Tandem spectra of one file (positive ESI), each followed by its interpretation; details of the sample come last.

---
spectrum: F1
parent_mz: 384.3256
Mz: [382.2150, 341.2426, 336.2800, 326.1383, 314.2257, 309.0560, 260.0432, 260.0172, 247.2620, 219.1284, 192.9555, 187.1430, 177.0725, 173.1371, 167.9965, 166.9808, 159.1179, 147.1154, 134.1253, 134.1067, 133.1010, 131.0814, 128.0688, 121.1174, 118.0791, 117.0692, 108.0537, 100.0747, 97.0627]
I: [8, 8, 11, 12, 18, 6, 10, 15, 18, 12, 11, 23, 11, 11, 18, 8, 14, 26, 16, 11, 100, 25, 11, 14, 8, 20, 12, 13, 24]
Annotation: Tentative composition C26H42NO+. Some main peaks are unassigned, so the spectrum may be mixed. RT 459 s.

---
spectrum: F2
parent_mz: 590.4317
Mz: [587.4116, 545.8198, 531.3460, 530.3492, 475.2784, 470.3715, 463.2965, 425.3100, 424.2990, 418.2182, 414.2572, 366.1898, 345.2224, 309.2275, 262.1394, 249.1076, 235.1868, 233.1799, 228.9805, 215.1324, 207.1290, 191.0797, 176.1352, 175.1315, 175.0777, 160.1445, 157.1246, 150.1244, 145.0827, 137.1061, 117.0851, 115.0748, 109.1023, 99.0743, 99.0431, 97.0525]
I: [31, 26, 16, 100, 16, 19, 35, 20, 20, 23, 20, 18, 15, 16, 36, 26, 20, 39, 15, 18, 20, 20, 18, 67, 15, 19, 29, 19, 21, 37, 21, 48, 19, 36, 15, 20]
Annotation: Small ions: 160.1445 C7H18N3O+, 109.1023 C8H13+. RT 461 s.

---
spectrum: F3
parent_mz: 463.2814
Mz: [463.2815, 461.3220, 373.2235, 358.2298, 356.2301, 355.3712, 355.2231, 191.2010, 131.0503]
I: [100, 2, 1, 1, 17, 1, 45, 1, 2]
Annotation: C28H40NaO4+; most likely C28H40O4 as [M+Na]+. No structure assigned. Estimated probability 0.74. RT 469 s.
Structure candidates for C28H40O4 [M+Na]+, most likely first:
- Jiangxienone, CC(C)C(C)C=CC(C)C1CCC2C(=CC(=O)OC3(C)CCC=CC3=O)C(=O)CCC21C 48%
- other 52%
Peaks:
- 463.2815 C28H40NaO4+ (precursor)
- 355.2231 C21H32NaO3+

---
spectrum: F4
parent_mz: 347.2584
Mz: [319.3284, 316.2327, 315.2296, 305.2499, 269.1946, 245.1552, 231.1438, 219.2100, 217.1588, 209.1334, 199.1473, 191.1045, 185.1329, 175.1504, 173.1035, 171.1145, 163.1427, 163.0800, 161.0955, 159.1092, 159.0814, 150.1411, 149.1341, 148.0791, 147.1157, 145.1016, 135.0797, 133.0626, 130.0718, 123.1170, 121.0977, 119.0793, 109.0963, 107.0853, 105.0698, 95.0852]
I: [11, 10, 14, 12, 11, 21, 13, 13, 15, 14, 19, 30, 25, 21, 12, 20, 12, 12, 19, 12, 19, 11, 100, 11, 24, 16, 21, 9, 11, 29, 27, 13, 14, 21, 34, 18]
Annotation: Ion formula C22H35O3+; adduct and structure open. Some main peaks are unassigned, so the spectrum may be mixed. RT 470 s.

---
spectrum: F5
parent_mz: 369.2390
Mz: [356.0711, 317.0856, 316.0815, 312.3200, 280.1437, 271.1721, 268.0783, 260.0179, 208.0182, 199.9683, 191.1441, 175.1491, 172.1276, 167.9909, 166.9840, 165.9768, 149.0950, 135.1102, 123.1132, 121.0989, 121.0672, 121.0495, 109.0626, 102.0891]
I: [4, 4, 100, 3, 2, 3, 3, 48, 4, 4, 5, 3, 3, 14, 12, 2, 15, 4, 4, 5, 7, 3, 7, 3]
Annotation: Tentative composition C22H34NaO3+. Another ion of the same compound would help confirm this. Some main peaks are unassigned, so the spectrum may be mixed. RT 471 s.

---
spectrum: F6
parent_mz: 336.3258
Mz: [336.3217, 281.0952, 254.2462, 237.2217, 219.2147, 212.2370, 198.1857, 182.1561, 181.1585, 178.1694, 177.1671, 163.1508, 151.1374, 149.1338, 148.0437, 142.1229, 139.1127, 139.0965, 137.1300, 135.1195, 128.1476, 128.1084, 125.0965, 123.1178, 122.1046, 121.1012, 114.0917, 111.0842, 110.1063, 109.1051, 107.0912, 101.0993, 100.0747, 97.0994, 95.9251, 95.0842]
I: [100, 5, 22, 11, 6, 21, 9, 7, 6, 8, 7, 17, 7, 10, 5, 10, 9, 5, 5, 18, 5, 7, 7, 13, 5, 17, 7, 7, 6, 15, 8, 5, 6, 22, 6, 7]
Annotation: Small ions: 139.1127 C9H15O+, 123.1178 C9H15+, 121.1012 C9H13+. RT 475 s.

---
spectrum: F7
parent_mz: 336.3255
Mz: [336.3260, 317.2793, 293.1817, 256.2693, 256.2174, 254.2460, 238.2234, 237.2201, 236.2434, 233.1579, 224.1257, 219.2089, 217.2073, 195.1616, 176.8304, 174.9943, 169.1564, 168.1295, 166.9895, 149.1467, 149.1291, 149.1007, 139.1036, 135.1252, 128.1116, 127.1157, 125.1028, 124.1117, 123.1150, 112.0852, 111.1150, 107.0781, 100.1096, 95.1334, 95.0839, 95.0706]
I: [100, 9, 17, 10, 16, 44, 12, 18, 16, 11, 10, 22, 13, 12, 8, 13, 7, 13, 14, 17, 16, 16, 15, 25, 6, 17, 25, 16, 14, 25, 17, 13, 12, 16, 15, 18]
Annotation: Tentative composition C22H42NO+. A better scan would help confirm this. Some main peaks are unassigned, so the spectrum may be mixed. RT 476 s.

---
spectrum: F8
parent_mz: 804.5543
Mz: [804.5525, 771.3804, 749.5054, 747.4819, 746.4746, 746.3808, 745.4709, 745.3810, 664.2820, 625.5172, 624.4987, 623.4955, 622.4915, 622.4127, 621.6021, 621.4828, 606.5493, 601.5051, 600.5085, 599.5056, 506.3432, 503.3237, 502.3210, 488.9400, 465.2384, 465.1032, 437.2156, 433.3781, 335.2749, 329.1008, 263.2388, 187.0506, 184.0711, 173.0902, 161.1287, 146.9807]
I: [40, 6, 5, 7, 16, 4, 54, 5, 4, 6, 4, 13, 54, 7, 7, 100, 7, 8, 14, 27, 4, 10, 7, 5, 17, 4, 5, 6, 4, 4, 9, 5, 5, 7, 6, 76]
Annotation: Tentative composition C44H80NNaO8P+. Class: Glycerophospholipids. Estimated probability 0.77. RT 479 s.
Peaks:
- 804.5525 C44H80NNaO8P+ (precursor)
- 745.4709 C41H71NaO8P+ (loss of C3H9N)
- 335.2749 C25H35+
- 263.2388 C18H31O+
- 146.9807 C2H5NaO4P+

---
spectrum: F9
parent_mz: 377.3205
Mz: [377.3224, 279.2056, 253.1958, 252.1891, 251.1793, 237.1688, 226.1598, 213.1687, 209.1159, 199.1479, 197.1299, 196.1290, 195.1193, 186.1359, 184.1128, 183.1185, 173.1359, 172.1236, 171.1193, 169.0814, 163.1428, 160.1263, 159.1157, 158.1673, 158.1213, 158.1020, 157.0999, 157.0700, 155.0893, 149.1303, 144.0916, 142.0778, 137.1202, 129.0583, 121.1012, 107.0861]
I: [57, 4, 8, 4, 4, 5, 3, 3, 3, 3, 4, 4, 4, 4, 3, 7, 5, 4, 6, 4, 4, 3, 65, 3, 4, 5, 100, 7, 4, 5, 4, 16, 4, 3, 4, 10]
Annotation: Tentative composition C28H41+. Estimated probability 0.75. RT 485 s.
Peaks:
- 377.3224 C28H41+ (precursor)
- 253.1958 C19H25+
- 251.1793 C19H23+
- 159.1157 C12H15+
- 157.0999 C12H13+
- 107.0861 C8H11+

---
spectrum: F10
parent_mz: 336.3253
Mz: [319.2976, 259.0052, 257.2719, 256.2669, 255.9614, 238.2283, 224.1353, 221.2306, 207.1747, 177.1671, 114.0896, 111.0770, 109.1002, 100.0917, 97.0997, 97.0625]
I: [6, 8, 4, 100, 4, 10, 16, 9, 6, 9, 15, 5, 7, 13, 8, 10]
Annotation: Tentative composition C22H42NO+. A better scan would help confirm this. Some main peaks are unassigned, so the spectrum may be mixed. RT 485 s.

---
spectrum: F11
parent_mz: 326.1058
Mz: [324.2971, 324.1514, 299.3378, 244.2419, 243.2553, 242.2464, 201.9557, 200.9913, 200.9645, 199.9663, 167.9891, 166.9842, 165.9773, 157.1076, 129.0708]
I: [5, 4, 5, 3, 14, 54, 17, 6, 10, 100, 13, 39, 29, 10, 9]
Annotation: Tentative composition C16H24NS3+. Estimated probability 0.53. RT 488 s.
Peaks:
- 199.9663 C7H6NS3+
- 165.9773 C7H4NS2+
- 129.0708 C10H9+

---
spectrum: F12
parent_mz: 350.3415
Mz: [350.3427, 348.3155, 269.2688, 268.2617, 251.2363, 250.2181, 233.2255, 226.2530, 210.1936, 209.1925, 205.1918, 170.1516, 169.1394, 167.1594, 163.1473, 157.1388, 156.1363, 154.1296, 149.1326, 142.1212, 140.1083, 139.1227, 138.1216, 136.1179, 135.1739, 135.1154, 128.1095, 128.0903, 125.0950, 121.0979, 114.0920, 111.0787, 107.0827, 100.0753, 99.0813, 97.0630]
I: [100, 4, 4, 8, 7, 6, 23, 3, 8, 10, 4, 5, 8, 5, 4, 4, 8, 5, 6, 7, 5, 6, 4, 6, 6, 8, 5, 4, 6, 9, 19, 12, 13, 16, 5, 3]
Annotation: Tentative composition C23H44NO+. RT 490 s.

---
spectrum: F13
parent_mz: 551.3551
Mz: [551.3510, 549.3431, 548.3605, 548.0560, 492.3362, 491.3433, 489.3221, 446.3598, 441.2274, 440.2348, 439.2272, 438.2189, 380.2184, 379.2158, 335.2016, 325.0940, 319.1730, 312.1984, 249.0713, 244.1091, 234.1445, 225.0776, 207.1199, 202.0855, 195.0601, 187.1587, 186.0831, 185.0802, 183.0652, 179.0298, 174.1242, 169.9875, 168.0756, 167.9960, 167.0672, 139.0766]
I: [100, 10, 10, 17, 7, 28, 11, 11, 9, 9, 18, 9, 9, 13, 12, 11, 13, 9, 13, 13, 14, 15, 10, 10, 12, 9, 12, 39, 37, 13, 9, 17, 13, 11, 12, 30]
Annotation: Tentative composition C29H52NaO8+. A better scan would help confirm this. RT 492 s.

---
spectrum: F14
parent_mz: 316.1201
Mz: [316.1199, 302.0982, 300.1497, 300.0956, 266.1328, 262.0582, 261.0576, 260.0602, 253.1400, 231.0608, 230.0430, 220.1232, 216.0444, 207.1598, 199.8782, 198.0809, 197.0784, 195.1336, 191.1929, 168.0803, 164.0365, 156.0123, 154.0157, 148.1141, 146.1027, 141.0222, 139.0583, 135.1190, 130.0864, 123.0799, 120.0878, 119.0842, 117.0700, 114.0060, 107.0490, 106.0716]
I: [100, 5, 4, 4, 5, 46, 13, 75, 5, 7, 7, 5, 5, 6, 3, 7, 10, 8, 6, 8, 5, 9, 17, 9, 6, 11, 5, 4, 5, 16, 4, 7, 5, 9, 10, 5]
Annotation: [M+H]+ of C17H18ClN3O; best candidate, uncertain: Bumetrizole, Cc1cc(-n2nc3ccc(Cl)cc3n2)c(O)c(C(C)(C)C)c1. Class: Azoles. Estimated probability 0.61. RT 494 s.
Structure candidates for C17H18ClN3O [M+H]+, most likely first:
- Bumetrizole, Cc1cc(-n2nc3ccc(Cl)cc3n2)c(O)c(C(C)(C)C)c1 61%
- other 39%
Peaks:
- 316.1199 C17H19ClN3O+ (precursor)
- 260.0602 C13H11ClN3O+ (loss of C4H8)
- 168.0803 C12H10N+
- 154.0157 C6H5ClN3+
- 141.0222 C6H6ClN2+
- 123.0799 C8H11O+
- 119.0842 C9H11+
- 117.0700 C9H9+
- 107.0490 C7H7O+

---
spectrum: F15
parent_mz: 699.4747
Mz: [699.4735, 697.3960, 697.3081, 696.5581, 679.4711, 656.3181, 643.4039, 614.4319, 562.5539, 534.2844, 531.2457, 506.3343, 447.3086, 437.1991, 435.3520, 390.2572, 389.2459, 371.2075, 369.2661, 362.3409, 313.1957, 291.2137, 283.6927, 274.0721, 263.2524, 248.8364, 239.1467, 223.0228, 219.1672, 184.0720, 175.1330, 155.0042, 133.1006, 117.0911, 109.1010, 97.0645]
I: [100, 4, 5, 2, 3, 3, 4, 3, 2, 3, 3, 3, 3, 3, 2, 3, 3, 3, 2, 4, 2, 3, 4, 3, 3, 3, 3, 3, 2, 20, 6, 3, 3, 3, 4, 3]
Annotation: Precursor loses HF to 679.4711. Small ions: 109.1010 C8H13+. RT 495 s.

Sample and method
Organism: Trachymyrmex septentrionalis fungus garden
Instrument: maXis
This injection: latitude and longitude as deposited: 33.08 N, 81.77 W; material: fungus garden; method: reverse phase C18, ESI positive, maXis Q-TOF; extract: dichloromethane-methanol 2:1
Study: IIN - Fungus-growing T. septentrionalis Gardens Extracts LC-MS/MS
Tags: Trachymyrmex septentrionalis, Fungus-growing ants
